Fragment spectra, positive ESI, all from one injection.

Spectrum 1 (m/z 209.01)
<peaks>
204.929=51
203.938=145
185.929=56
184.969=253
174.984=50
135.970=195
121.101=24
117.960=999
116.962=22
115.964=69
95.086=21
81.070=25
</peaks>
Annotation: Reads as inorganic or metal-containing ion. Estimated probability 0.80. tR 326 s.

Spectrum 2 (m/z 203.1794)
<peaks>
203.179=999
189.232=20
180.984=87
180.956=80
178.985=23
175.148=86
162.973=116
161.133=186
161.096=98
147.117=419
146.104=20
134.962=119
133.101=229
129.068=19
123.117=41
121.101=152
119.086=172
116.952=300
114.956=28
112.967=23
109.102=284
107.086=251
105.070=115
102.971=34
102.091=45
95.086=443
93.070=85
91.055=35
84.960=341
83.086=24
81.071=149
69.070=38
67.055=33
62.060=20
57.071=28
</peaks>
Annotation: By mass alone: 161.133 C12H17+, 147.117 C11H15+, 133.101 C10H13+, 123.117 C9H15+, 121.101 C9H13+, 119.086 C9H11+, 109.102 C8H13+, 107.086 C8H11+, 105.070 C8H9+, 95.086 C7H11+, 93.070 C7H9+, 91.055 C7H7+, 69.070 C5H9+. tR 354 s.

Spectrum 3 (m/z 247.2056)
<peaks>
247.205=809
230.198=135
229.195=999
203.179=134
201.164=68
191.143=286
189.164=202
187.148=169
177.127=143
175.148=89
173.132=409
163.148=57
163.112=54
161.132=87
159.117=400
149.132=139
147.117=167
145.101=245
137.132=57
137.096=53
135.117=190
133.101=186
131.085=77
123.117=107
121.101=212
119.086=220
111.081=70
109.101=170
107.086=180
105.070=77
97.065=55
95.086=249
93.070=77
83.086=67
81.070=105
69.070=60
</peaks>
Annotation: By mass alone: 173.132 C13H17+, 163.148 C12H19+, 163.112 C11H15O+, 159.117 C12H15+, 149.132 C11H17+, 145.101 C11H13+, 137.132 C10H17+, 137.096 C9H13O+, 135.117 C10H15+, 133.101 C10H13+, 131.085 C10H11+, 123.117 C9H15+, 121.101 C9H13+, 119.086 C9H11+, 111.081 C7H11O+, 109.101 C8H13+, 107.086 C8H11+, 105.070 C8H9+, 97.065 C6H9O+, 95.086 C7H11+, 93.070 C7H9+, 83.086 C6H11+, 81.070 C6H9+, 69.070 C5H9+. tR 356 s.

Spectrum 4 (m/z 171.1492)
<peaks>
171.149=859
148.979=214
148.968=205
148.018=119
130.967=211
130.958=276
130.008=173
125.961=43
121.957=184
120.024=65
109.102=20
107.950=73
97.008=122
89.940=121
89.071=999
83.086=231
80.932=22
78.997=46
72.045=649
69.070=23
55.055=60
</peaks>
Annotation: By mass alone: 89.071 C3H9N2O+, 83.086 C6H11+, 72.045 C3H6NO+, 55.055 C4H7+. tR 337 s.

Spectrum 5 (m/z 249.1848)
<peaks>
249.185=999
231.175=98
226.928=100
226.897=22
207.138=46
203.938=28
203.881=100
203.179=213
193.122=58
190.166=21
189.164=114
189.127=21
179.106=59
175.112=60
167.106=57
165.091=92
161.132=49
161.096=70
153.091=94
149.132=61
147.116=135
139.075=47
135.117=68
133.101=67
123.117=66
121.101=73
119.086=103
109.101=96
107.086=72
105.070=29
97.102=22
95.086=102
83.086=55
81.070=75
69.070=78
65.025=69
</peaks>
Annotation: By mass alone: 149.132 C11H17+, 135.117 C10H15+, 123.117 C9H15+, 121.101 C9H13+, 119.086 C9H11+, 109.101 C8H13+, 107.086 C8H11+, 105.070 C8H9+, 97.102 C7H13+, 95.086 C7H11+, 83.086 C6H11+, 81.070 C6H9+, 69.070 C5H9+. tR 333 s.

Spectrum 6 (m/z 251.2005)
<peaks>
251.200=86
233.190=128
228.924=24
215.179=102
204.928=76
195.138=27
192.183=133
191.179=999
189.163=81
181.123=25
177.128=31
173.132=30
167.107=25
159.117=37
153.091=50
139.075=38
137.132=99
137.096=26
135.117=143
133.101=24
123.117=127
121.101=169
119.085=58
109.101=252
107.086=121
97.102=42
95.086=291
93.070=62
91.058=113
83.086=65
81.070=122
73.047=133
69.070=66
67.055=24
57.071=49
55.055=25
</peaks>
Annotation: By mass alone: 123.117 C9H15+, 121.101 C9H13+, 119.085 C9H11+, 109.101 C8H13+, 107.086 C8H11+, 95.086 C7H11+, 93.070 C7H9+, 83.086 C6H11+, 81.070 C6H9+, 69.070 C5H9+. tR 356 s.

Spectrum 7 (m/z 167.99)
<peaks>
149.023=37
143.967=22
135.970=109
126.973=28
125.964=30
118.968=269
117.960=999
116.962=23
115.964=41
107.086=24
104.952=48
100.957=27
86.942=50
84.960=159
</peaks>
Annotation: Reads as inorganic or metal-containing ion. Estimated probability 0.80. tR 329 s.

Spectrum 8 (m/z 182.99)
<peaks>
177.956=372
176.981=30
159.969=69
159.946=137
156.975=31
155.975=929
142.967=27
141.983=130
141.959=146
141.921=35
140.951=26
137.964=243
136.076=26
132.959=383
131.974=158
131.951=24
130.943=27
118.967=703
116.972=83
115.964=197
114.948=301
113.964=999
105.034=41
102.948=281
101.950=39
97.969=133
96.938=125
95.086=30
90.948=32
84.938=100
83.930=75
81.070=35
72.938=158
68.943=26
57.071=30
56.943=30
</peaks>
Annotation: Reads as inorganic or metal-containing ion. Estimated probability 0.80. tR 337 s.

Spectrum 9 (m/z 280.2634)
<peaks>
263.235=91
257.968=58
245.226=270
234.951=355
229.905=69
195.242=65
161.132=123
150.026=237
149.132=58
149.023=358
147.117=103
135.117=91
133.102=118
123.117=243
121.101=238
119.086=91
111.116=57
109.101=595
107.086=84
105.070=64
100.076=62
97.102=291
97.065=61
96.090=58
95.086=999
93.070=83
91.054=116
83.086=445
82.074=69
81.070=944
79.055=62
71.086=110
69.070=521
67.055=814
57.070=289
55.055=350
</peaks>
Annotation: By mass alone: 149.132 C11H17+, 123.117 C9H15+, 121.101 C9H13+, 109.101 C8H13+, 107.086 C8H11+, 100.076 C5H10NO+, 97.102 C7H13+, 97.065 C6H9O+, 95.086 C7H11+, 93.070 C7H9+, 83.086 C6H11+, 81.070 C6H9+, 79.055 C6H7+, 71.086 C5H11+, 69.070 C5H9+, 67.055 C5H7+. tR 331 s.

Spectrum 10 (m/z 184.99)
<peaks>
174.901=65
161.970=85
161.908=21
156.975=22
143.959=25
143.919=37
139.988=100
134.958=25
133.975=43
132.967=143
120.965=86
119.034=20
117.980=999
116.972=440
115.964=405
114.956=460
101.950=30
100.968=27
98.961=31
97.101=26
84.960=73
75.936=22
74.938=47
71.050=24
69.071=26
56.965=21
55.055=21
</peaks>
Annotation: Reads as inorganic or metal-containing ion. Estimated probability 0.80. tR 328 s.

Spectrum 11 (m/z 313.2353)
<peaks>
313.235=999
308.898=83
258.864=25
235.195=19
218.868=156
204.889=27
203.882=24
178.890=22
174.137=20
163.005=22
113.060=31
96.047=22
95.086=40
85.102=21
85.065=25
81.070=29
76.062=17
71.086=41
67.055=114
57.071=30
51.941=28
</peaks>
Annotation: By mass alone: 95.086 C7H11+, 85.102 C6H13+, 85.065 C5H9O+, 81.070 C6H9+, 71.086 C5H11+, 67.055 C5H7+. tR 351 s.

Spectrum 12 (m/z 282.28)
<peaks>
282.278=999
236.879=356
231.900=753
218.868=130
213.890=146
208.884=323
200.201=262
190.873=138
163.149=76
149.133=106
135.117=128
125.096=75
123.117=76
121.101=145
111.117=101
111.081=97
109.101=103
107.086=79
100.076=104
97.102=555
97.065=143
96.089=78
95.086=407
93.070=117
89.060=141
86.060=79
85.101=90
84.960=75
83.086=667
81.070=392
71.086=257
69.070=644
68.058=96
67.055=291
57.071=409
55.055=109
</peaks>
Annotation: By mass alone: 123.117 C9H15+, 111.117 C8H15+, 111.081 C7H11O+, 109.101 C8H13+, 100.076 C5H10NO+, 97.102 C7H13+, 97.065 C6H9O+, 95.086 C7H11+, 86.060 C4H8NO+, 85.101 C6H13+, 83.086 C6H11+, 81.070 C6H9+, 71.086 C5H11+, 69.070 C5H9+, 67.055 C5H7+. tR 342 s.

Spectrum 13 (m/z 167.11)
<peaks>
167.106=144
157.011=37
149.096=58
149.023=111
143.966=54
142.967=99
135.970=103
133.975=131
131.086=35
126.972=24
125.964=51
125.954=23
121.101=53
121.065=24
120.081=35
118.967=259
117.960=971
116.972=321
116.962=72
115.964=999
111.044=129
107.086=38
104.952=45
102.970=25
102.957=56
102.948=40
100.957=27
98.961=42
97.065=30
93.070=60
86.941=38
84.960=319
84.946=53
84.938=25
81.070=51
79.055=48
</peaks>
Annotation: Unknown. tR 327 s.

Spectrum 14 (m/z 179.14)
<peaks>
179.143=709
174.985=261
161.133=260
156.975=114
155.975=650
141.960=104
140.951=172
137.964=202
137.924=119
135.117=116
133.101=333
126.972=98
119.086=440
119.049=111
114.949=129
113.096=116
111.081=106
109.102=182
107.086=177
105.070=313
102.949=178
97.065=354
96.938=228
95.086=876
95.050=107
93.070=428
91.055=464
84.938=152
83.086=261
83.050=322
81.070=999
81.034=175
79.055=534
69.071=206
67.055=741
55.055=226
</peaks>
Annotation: By mass alone: 135.117 C10H15+, 133.101 C10H13+, 119.086 C9H11+, 113.096 C7H13O+, 83.086 C6H11+. tR 350 s.

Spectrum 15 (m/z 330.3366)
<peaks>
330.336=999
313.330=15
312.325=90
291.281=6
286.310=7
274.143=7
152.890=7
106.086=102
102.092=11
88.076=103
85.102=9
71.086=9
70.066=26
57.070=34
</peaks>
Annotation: By mass alone: 106.086 C4H12NO2+, 102.092 C5H12NO+, 88.076 C4H10NO+, 85.102 C6H13+, 71.086 C5H11+, 70.066 C4H8N+. tR 340 s.

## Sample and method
Sample origin: Euphorbiaceae
Mass spectrometer: Q-Exactive Plus
Preparation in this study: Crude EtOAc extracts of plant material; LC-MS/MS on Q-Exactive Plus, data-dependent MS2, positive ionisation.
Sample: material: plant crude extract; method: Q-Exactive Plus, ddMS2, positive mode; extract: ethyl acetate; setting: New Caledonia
Study: New Caledonian Euphorbiaceae part2
Repository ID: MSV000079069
